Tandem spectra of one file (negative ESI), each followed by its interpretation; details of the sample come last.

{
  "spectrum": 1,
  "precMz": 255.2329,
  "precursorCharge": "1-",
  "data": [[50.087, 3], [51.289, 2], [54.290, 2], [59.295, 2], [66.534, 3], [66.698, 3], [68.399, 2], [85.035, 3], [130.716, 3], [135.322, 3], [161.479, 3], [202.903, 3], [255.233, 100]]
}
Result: Ion formula probably C16H31O2-. This scan alone may not settle the call. Eluted at 100 s.

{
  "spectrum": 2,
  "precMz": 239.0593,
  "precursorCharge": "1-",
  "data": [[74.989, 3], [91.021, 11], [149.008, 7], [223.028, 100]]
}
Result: Candidate ion formulas, none certain: C11H12ClN2O2- (score 0.66, explains 79%). Top candidate: [M-H]- of C11H13ClN2O2. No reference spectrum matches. Eluted at 91 s.

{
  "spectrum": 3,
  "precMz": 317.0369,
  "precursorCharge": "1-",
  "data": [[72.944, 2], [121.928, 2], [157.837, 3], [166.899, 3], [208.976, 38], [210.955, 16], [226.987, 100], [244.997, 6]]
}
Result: Likely inorganic or metal-containing ion. Eluted at 83 s.

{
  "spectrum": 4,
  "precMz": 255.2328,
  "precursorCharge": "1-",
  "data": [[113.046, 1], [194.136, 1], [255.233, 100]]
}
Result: Ion formula probably C16H31O2-. This scan alone may not settle the call. Eluted at 143 s.

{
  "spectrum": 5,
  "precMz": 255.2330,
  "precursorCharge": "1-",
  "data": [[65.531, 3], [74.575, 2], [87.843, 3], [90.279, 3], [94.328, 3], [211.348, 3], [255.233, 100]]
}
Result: Composition C16H31O2-; not identified further. This scan alone may not settle the call. Eluted at 117 s.

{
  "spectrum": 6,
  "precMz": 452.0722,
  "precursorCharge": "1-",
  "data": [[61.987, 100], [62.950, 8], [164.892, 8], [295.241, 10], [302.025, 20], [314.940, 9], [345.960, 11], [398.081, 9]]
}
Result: Likely inorganic or metal-containing ion. Eluted at 143 s.

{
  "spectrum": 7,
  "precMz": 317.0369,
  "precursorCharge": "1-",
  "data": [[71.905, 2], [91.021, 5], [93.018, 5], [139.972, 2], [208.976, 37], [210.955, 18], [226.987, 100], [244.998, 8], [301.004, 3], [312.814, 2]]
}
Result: Likely inorganic or metal-containing ion. Eluted at 120 s.

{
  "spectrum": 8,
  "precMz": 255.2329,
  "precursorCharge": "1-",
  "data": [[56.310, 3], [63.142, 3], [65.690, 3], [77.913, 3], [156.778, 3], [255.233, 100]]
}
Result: Ion formula probably C16H31O2-. This scan alone may not settle the call. Eluted at 125 s.

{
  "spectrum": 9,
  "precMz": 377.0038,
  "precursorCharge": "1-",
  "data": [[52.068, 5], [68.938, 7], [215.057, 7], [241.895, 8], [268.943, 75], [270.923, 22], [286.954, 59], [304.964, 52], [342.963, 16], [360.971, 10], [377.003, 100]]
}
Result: Likely inorganic or metal-containing ion. Eluted at 141 s.

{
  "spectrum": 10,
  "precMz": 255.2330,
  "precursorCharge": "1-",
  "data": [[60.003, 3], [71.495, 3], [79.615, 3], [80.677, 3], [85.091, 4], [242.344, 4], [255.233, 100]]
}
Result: Ion formula probably C16H31O2-. This scan alone may not settle the call. Eluted at 42 s.

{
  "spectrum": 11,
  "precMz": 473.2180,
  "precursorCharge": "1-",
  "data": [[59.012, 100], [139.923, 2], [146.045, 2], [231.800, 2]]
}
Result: Ion formula probably C26H33O8-. This scan alone may not settle the call. Eluted at 85 s.

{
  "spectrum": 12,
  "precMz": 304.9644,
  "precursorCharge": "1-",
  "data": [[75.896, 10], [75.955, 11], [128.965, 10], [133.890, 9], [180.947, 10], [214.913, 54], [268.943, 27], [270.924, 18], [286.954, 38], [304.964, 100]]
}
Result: Likely inorganic or metal-containing ion. Eluted at 141 s.

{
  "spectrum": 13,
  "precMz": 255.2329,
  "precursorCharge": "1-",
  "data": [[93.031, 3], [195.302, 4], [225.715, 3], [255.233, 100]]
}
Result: Ion formula probably C16H31O2-. This scan alone may not settle the call. Eluted at 67 s.

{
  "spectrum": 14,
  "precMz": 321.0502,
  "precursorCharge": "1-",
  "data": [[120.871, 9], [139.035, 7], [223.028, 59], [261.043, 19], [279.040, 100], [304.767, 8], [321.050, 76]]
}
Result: Mass differences fit C2H2O to 279.040. Candidate ion formulas, none certain: C10H14N2O8P- (score 0.22, explains 72%). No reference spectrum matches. Eluted at 133 s.

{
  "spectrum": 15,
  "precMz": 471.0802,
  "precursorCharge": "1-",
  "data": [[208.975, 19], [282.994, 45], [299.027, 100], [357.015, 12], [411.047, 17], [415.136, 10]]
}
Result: Candidate ion formulas, none certain: C21H19N4O5S2- (score 0.10, explains 90%). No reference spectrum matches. Eluted at 144 s.

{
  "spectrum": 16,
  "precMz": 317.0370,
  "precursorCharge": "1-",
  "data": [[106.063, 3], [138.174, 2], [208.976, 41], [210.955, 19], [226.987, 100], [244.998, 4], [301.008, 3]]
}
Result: Likely inorganic or metal-containing ion. Eluted at 140 s.

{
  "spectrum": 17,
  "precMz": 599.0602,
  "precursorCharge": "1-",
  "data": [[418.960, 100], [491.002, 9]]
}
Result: Candidate ion formulas, none certain: C27H20O14P- (score 0.27, explains 75%); C28H20ClO13- (score 0.11, explains 75%). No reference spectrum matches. Eluted at 142 s.

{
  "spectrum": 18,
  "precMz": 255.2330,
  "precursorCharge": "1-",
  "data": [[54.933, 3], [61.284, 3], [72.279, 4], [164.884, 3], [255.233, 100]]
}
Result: Ion formula probably C16H31O2-. This scan alone may not settle the call. Eluted at 58 s.

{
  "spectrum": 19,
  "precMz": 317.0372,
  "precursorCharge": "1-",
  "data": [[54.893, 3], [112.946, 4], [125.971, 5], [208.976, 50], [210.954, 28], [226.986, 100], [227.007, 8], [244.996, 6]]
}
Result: Likely inorganic or metal-containing ion. Eluted at 61 s.

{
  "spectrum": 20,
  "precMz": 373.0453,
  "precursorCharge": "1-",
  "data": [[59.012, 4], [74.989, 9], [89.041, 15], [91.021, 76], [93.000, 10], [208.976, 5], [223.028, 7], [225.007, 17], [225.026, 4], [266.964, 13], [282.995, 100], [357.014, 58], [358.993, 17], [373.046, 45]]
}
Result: Candidate ion formulas, none certain: C12H13N4O8S- (score 0.17, explains 77%). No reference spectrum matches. Eluted at 137 s.

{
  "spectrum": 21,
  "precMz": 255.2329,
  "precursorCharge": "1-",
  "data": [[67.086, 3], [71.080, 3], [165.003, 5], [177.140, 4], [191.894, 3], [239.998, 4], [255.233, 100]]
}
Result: Ion formula probably C16H31O2-. Eluted at 75 s.

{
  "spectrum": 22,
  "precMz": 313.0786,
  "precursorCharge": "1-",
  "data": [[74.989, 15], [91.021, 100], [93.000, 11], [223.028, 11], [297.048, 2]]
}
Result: Candidate ion formulas, none certain: C14H18ClN2O2S- (score 0.31, explains 80%). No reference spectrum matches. Eluted at 125 s.

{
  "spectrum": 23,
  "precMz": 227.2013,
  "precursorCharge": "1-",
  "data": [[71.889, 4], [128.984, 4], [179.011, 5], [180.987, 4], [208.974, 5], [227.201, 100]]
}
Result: Ion formula probably C14H27O2-. Eluted at 125 s.

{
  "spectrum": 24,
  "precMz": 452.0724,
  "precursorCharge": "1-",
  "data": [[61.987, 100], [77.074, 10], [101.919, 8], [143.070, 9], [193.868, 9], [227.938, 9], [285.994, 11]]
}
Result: Likely inorganic or metal-containing ion. Eluted at 121 s.

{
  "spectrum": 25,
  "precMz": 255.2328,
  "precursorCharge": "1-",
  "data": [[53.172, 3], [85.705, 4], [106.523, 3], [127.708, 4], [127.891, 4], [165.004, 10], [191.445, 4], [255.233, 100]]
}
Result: Ion formula probably C16H31O2-. This scan alone may not settle the call. Eluted at 83 s.

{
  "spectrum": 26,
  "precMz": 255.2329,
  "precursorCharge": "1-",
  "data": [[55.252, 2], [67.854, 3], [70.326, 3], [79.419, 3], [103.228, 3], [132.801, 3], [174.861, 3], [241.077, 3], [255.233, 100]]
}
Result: Ion formula probably C16H31O2-. This scan alone may not settle the call. Eluted at 134 s.

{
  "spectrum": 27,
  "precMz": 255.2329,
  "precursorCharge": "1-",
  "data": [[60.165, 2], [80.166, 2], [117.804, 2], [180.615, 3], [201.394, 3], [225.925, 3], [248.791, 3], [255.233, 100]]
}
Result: Ion formula probably C16H31O2-. This scan alone may not settle the call. Eluted at 108 s.

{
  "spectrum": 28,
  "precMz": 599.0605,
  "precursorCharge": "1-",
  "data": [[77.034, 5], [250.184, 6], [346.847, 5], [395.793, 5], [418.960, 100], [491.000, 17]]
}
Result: Likely inorganic or metal-containing ion. Eluted at 121 s.

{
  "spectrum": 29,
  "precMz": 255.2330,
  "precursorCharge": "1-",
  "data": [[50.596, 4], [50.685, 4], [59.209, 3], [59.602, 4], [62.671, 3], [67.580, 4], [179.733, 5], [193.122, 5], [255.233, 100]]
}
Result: Composition C16H31O2-; not identified further. This scan alone may not settle the call. Eluted at 50 s.

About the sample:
Organism or sample type: Homo sapiens
Mass spectrometer: Thermo Scientific Q Exactive Orbitrap
Sample metadata: treatment: intracerebroventricular transplantation of allogeneic neural stem cells; method: lipidomics negative mode; material: cerebrospinal fluid; clinical group: secondary progressive multiple sclerosis; time: 12 months after transplantation; time group: FU12
Project: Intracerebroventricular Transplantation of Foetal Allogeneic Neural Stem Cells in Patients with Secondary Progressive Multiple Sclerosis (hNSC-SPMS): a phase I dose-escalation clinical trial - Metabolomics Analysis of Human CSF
